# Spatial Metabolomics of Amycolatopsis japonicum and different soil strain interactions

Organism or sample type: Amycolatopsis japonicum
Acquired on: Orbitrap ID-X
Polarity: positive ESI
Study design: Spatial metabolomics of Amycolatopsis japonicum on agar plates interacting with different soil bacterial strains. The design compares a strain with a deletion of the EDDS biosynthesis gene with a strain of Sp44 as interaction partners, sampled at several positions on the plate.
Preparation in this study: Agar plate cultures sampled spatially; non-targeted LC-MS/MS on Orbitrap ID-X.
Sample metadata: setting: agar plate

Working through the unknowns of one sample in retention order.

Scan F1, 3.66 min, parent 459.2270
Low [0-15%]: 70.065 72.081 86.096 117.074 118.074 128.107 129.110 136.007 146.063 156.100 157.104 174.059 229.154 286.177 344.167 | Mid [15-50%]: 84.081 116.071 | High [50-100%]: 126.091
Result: Ion formula probably C20H35N4O6S+. Another ion of the same compound would help confirm this.
Peak formulas, by exact mass: 146.063 C6H12NOS+ | 128.107 C7H14NO+ | 126.091 C7H12NO+ | 116.071 C5H10NO2+ | 86.096 C5H12N+ | 84.081 C5H10N+ | 72.081 C4H10N+ | 70.065 C4H8N+

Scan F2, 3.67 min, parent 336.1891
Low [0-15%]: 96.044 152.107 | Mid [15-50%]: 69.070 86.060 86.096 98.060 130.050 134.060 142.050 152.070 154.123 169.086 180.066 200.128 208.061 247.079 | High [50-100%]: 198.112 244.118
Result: C15H27N3NaO4+; most likely C15H27N3O4 as [M+Na]+. No structure assigned. Another ion of the same compound would help confirm this.
Peak formulas, by exact mass: 200.128 C10H18NO3+ loss of C5H9N2NaO | 198.112 C10H16NO3+ loss of C5H11N2NaO | 180.066 C9H10NO3+ loss of C6H17N2NaO | 169.086 C9H13O3+ loss of C6H14N3NaO | 154.123 C9H16NO+ loss of C6H11N2NaO3 | 152.107 C9H14NO+ loss of C6H13N2NaO3 | 152.070 C8H10NO2+ loss of C7H17N2NaO2 | 142.050 C6H8NO3+ loss of C9H19N2NaO | 134.060 C8H8NO+ | 130.050 C5H8NO3+ | 98.060 C5H8NO+ | 96.044 C5H6NO+ | 86.096 C5H12N+ | 86.060 C4H8NO+ | 69.070 C5H9+

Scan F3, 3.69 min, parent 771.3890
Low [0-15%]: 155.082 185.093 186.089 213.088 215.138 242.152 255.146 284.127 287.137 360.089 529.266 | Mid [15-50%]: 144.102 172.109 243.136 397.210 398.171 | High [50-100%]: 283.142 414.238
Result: No confident match or formula.

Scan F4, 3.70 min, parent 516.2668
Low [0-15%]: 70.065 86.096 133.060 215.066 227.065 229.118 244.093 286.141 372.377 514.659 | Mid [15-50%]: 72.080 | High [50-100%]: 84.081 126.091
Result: Low-mass fragments fit 126.091 C7H12NO+, 86.096 C5H12N+, 84.081 C5H10N+, 72.080 C4H10N+, 70.065 C4H8N+. Possible markers: 84.081 (lysine or pipecolate immonium).

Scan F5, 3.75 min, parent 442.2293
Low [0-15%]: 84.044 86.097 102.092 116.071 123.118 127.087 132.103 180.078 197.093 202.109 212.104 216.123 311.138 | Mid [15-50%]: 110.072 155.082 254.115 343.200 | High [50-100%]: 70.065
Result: Low-mass fragments fit 102.092 C5H12NO+, 86.097 C5H12N+, 70.065 C4H8N+. Possible markers: 70.065 (proline immonium).

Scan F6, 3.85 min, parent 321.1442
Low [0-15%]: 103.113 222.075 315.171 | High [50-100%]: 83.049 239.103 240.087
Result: C16H21N2O5+; most likely C16H20N2O5 as [M+H]+. No structure assigned.
Peak formulas, by exact mass: 240.087 C11H14NO5+ loss of C5H7N | 239.103 C11H15N2O4+ loss of C5H6O | 83.049 C5H7O+

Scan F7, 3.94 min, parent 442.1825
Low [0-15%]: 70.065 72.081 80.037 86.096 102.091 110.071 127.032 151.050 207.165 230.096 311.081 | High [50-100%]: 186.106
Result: Tentative formulas, best first: C20H32N3O4S2+, score 0.57. The first would be C20H31N3O4S2 as [M+H]+. Under C20H32N3O4S2+: fragments: 186.106 C8H16N3S+, 151.050 C7H7N2O2+, 127.032 C5H7N2S+, 110.071 C5H8N3+, 102.091 C5H12NO+, 86.096 C5H12N+, 70.065 C4H8N+.

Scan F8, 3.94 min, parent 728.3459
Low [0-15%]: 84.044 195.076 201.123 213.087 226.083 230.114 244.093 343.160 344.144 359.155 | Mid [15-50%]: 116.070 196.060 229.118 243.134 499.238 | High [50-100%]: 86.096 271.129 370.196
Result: Low-mass fragments fit 116.070 C5H10NO2+, 86.096 C5H12N+. Possible markers: 86.096 (leucine or isoleucine immonium). Tentative formulas, best first: C30H54N3O17+, score 0.23.

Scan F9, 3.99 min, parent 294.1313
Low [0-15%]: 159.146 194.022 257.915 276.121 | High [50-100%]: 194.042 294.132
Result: C13H21NNaO5+; most likely C13H21NO5 as [M+Na]+. No structure assigned.
Peak formulas, by exact mass: 294.132 precursor | 276.121 C13H19NNaO4+ loss of H2O | 194.042 C7H9NNaO4+ loss of C6H12O

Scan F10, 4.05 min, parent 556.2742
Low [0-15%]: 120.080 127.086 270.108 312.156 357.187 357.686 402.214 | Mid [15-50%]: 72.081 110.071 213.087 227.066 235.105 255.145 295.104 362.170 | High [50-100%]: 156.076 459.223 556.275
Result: C26H39N5NaO7+; most likely C26H39N5O7 as [M+Na]+. No structure assigned. Likely class: Polypeptides. This scan alone may not settle the call.
Peak formulas, by exact mass: 556.275 precursor | 459.223 C23H31N4O6+ loss of C3H8NNaO | 362.170 C18H24N3O5+ loss of C8H15N2NaO2 | 295.104 C15H16N2NaO3+ | 270.108 C11H16N3O5+ | 255.145 C11H19N4O3+ | 235.105 C10H16N2NaO3+ | 227.066 C9H11N2O5+ | 213.087 C9H13N2O4+ | 156.076 C6H10N3O2+ | 127.086 C6H11N2O+ | 120.080 C8H10N+ | 110.071 C5H8N3+ | 72.081 C4H10N+
Ranked candidates for C26H39N5O7 [M+Na]+: 7% CCC(C)C(NC(=O)C1CCCN1C(=O)C1CCC(=O)N1)C(=O)N1CCCC1C(=O)N1CCCC1C(=O)O (in silico) | 3% CC(C)CC(NC(=O)C1CCCN1C(=O)C1CCC(=O)N1)C(=O)N1CCCC1C(=O)N1CCCC1C(=O)O (in silico) | 90% other

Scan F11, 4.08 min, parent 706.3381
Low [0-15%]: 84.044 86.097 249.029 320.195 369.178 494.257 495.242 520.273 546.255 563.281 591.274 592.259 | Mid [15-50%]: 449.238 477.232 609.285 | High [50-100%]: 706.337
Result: Low-mass fragments fit 86.097 C5H12N+, 84.044 C4H6NO+.

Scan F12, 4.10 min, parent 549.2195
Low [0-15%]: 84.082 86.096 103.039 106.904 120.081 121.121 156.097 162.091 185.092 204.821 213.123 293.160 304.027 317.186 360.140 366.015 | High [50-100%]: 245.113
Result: Ion formula probably C25H33N4O10+.
Peak formulas, by exact mass: 360.140 C14H22N3O8+ loss of C11H11NO2 | 317.186 C18H25N2O3+ | 245.113 C10H17N2O5+ | 213.123 C10H17N2O3+ | 185.092 C8H13N2O3+ | 162.091 C10H12NO+ | 120.081 C8H10N+ | 103.039 C4H7O3+ | 86.096 C5H12N+
Ranked candidates for C25H32N4O10 [M+H]+: 10% CC(=O)NC(Cc1ccccc1)C(=O)NC(CC(=O)O)C(=O)NC(CCC(=O)O)C(=O)N1CCCC1C(=O)O (in silico) | 90% other

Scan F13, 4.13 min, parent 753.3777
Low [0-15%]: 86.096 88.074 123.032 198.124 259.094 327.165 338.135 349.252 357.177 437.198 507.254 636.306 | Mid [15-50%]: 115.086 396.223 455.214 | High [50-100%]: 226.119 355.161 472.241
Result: C33H53N8O12+; most likely C33H52N8O12 as [M+H]+. No structure assigned.
Peak formulas, by exact mass: 636.306 C24H44N8O12+• | 437.198 C15H29N6O9+ | 349.252 C25H33O+ | 259.094 C11H11N6O2+ | 226.119 C10H16N3O3+ | 198.124 C9H16N3O2+ | 115.086 C5H11N2O+ | 86.096 C5H12N+

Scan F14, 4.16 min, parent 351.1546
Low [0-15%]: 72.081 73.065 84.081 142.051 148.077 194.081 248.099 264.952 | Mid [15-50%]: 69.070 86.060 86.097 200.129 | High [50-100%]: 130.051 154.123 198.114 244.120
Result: Low-mass fragments fit 86.097 C5H12N+, 86.060 C4H8NO+, 84.081 C5H10N+, 73.065 C4H9O+, 72.081 C4H10N+, 69.070 C5H9+. Possible markers: 86.097 (leucine or isoleucine immonium).

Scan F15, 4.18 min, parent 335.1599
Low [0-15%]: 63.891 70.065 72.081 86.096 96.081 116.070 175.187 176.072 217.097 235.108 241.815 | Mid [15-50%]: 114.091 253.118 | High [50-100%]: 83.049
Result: Ion formula probably C17H23N2O5+.
Peak formulas, by exact mass: 253.118 C12H17N2O4+ loss of C5H6O | 235.108 C12H15N2O3+ loss of C5H8O2 | 217.097 C12H13N2O2+ loss of C5H10O3 | 116.070 C5H10NO2+ | 114.091 C6H12NO+ | 96.081 C6H10N+ | 86.096 C5H12N+ | 83.049 C5H7O+ | 72.081 C4H10N+ | 70.065 C4H8N+

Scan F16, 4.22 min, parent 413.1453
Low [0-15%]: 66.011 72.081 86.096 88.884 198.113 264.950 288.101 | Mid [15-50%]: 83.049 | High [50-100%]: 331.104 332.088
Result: Tentative formulas, best first: C20H21N4O6+, score 0.66. The first would be C20H20N4O6 as [M+H]+. Under C20H21N4O6+: fragments: 332.088 C15H14N3O6+, 288.101 C19H14NO2+, 86.096 C5H12N+, 83.049 C5H7O+, 72.081 C4H10N+.

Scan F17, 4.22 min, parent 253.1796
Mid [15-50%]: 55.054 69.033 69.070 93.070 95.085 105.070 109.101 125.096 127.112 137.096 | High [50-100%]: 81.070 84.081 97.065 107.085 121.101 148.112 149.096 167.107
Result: Low-mass fragments fit 167.107 C10H15O2+, 149.096 C10H13O+, 137.096 C9H13O+, 127.112 C8H15O+, 125.096 C8H13O+, 121.101 C9H13+, 109.101 C8H13+, 107.085 C8H11+, 105.070 C8H9+, 97.065 C6H9O+, 95.085 C7H11+, 93.070 C7H9+, 81.070 C6H9+, 69.070 C5H9+, 69.033 C4H5O+, 55.054 C4H7+.

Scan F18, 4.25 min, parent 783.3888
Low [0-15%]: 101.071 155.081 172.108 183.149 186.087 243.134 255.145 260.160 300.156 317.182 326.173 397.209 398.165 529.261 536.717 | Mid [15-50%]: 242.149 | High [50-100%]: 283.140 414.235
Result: Low-mass fragments fit 172.108 C7H14N3O2+, 155.081 C7H11N2O2+, 101.071 C4H9N2O+.

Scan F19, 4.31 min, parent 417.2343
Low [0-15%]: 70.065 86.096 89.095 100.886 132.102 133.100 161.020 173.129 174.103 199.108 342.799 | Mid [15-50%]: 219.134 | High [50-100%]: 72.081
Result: Ion formula probably C18H33N4O7+.
Peak formulas, by exact mass: 219.134 C9H19N2O4+ loss of C9H14N2O3 | 199.108 C9H15N2O3+ | 174.103 C10H12N3+ | 173.129 C8H17N2O2+ | 161.020 C4H5N2O5+ | 132.102 C6H14NO2+ | 89.095 C5H13O+ | 86.096 C5H12N+ | 72.081 C4H10N+ | 70.065 C4H8N+

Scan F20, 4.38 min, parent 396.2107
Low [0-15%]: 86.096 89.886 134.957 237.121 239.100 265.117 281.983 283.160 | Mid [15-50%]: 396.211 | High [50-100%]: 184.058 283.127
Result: Ion formula probably C17H31N3NaO6+.
Peak formulas, by exact mass: 396.211 precursor | 283.127 C11H20N2NaO5+ loss of C6H11NO | 239.100 C9H16N2NaO4+ loss of C8H15NO2 | 237.121 C10H18N2NaO3+ loss of C7H13NO3 | 184.058 C6H11NNaO4+ | 86.096 C5H12N+

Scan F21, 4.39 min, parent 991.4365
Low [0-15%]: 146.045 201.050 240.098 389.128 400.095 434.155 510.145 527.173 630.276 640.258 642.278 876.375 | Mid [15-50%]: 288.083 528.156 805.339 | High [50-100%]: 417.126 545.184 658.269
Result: Low-mass fragments fit 146.045 C5H8NO4+.

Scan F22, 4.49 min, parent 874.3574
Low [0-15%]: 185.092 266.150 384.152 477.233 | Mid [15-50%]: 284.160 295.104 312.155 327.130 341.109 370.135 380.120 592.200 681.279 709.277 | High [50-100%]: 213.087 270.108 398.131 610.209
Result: Unassigned.

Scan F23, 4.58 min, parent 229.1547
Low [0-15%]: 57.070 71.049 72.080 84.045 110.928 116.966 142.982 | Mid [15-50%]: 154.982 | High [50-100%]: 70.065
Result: [M+H]+ of C11H20N2O3; a weak lead is Pro-ile, CCC(C)C(NC(=O)C1CCCN1)C(=O)O or something close to it. Likely class: Carboxylic acids and derivatives.
Peak formulas, by exact mass: 72.080 C4H10N+ loss of C7H11NO3 | 71.049 C4H7O+ loss of C7H14N2O2 | 70.065 C4H8N+ loss of C7H13NO3 | 57.070 C4H9+ loss of C7H12N2O3
Ranked candidates for C11H20N2O3 [M+H]+: 36% Pro-ile, CCC(C)C(NC(=O)C1CCCN1)C(=O)O | 64% other

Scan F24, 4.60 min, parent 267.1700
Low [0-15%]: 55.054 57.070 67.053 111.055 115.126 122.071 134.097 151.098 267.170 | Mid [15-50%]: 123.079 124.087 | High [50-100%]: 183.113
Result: Low-mass fragments fit 134.097 C9H12N+, 111.055 C5H7N2O+, 57.070 C4H9+. Tentative formulas, best first: C14H23N2O3+, score 0.25.

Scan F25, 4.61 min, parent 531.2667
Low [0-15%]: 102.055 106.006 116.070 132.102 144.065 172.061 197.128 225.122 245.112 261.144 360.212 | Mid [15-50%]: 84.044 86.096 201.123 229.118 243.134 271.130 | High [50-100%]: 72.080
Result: Low-mass fragments fit 132.102 C6H14NO2+, 102.055 C4H8NO2+, 86.096 C5H12N+, 84.044 C4H6NO+, 72.080 C4H10N+. Possible markers: 86.096 (leucine or isoleucine immonium), 84.044 (glutamate or glutamine fragment).
